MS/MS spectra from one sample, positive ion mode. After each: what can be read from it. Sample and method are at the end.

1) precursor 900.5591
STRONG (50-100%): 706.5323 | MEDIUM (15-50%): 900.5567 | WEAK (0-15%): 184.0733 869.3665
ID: Best ion formula, uncertain: C49H84NNaO10P+. This ion alone may not settle the call. Estimated probability 0.62. tR 358 s.

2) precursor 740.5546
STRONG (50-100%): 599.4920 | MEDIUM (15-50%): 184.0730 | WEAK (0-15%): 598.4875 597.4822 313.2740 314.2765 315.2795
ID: Likely the lipid PC O-34:4 (C42H78NO7P, [M+H]+). This scan alone may not settle the call. Estimated probability 0.80. tR 360 s.
Peak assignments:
313.2740 = C19H37O3+
184.0730 = C5H15NO4P+

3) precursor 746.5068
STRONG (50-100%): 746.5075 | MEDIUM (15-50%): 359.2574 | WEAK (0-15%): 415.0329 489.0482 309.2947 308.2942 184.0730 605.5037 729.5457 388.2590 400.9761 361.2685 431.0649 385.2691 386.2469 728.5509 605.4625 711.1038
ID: Best ion formula, uncertain: C43H73NO7P+. tR 360 s.

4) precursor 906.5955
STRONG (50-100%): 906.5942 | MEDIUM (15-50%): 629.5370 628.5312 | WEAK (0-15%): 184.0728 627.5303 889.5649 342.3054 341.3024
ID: Best ion formula, uncertain: C47H87NO13P+. The selected precursor is its M+2 isotope peak. Estimated probability 0.67. tR 364 s.

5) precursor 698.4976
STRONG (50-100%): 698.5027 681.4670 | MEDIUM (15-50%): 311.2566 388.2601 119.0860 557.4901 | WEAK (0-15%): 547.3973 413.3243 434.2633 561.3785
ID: By mass alone: 119.0860 C9H11+. Candidate ion formulas, none certain: C42H68NO7+, score 0.17. tR 372 s.

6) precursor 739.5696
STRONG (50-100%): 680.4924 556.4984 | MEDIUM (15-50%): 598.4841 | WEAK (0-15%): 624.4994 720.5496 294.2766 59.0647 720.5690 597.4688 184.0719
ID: Best ion formula, uncertain: C40H81N2NaO6P+. tR 373 s.

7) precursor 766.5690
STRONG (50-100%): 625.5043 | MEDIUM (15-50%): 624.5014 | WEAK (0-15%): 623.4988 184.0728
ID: Best ion formula, uncertain: C44H81NO7P+. tR 375 s.

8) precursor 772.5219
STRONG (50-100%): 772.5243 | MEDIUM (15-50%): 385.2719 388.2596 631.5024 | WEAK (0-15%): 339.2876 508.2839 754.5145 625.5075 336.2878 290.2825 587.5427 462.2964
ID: Likely the lipid PE O-40:9 (C45H74NO7P, [M+H]+). Estimated probability 0.72. tR 375 s.
Peak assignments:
772.5243 = precursor
508.2839 = C27H43NO6P+
388.2596 = C20H39NO4P+
339.2876 = C21H39O3+

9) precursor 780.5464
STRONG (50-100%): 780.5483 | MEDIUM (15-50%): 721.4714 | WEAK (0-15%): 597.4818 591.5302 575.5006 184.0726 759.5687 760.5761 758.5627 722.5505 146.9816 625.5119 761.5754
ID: Likely the lipid PC 34:2 (C42H80NO8P, [M+Na]+). This ion alone may not settle the call. Estimated probability 0.87. tR 376 s.
Peak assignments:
780.5483 = precursor
721.4714 = C39H71NaO8P+ (loss of C3H9N)
146.9816 = C2H5NaO4P+

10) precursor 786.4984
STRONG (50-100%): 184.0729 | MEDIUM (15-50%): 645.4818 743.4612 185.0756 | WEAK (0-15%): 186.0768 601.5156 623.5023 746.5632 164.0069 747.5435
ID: Best ion formula, uncertain: C43H74NNaO8P+. Estimated probability 0.83. tR 378 s.
Peak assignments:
743.4612 = C41H69NaO8P+ (loss of C2H5N)

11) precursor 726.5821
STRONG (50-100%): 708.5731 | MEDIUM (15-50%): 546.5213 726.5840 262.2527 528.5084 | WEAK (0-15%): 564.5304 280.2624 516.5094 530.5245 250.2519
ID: Likely the lipid HexCer 36:2;O2 (C42H79NO8, [M+H]+). Estimated probability 0.72. tR 380 s.
Peak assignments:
726.5840 = precursor
708.5731 = C42H78NO7+ (loss of H2O)
564.5304 = C36H70NO3+ (loss of C6H10O5)
546.5213 = C36H68NO2+ (loss of C6H12O6)
280.2624 = C18H34NO+
262.2527 = C18H32N+

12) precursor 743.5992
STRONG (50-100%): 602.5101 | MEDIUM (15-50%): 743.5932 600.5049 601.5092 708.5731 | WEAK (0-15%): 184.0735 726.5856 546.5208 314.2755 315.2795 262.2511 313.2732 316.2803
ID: Likely the lipid SM 37:2;O2 (C42H83N2O6P, [M+H]+). This scan alone may not settle the call. Estimated probability 0.87. tR 382 s.
Peak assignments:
708.5731 = C42H79NO5P+ (loss of H2O + NH3)
546.5208 = C36H68NO2+ (loss of C6H16NO4P)
184.0735 = C5H15NO4P+

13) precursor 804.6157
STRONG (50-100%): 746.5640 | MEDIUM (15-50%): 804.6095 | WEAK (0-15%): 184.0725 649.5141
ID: Best ion formula, uncertain: C43H87N3O8P+. This ion alone may not settle the call. Estimated probability 0.66. tR 383 s.
Peak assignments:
746.5640 = C41H81NO8P+ (loss of C2H6N2)

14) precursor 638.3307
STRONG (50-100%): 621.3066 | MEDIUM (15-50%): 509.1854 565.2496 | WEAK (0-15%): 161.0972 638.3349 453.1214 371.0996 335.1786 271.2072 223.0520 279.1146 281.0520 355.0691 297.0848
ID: Best ion formula, uncertain: C33H54NO7P2+. Estimated probability 0.59. tR 385 s.
Chance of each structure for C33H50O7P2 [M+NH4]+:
CC(C)(C)c1ccc(OP2OCC3(CO2)COP(=O)(Oc2ccc(C(C)(C)C)cc2C(C)(C)C)OC3)c(C(C)(C)C)c1 0.39
none of these 0.61
Peak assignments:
638.3349 = precursor
621.3066 = C33H51O7P2+ (loss of NH3)
565.2496 = C29H43O7P2+ (loss of C4H11N)
509.1854 = C25H35O7P2+ (loss of C8H19N)
453.1214 = C21H27O7P2+ (loss of C12H27N)
271.2072 = C19H27O+
223.0520 = C11H12O3P+
161.0972 = C11H13O+

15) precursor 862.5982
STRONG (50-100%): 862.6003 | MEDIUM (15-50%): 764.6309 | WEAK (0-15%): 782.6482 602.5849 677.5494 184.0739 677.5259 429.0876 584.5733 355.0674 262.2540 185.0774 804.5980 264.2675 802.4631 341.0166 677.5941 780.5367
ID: Ion formula C46H88NO11S+; adduct and structure open. Class: Sphingolipids. This scan alone may not settle the call. Estimated probability 0.92. tR 387 s.
Peak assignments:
862.6003 = precursor
804.5980 = C44H86NO9S+ (loss of C2H2O2)
782.6482 = C46H88NO8+ (loss of SO3)
602.5849 = C40H76NO2+
341.0166 = C10H13O11S+
264.2675 = C18H34N+
262.2540 = C18H32N+

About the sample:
Method: positive ion mode
Run type: pooled QC
Title: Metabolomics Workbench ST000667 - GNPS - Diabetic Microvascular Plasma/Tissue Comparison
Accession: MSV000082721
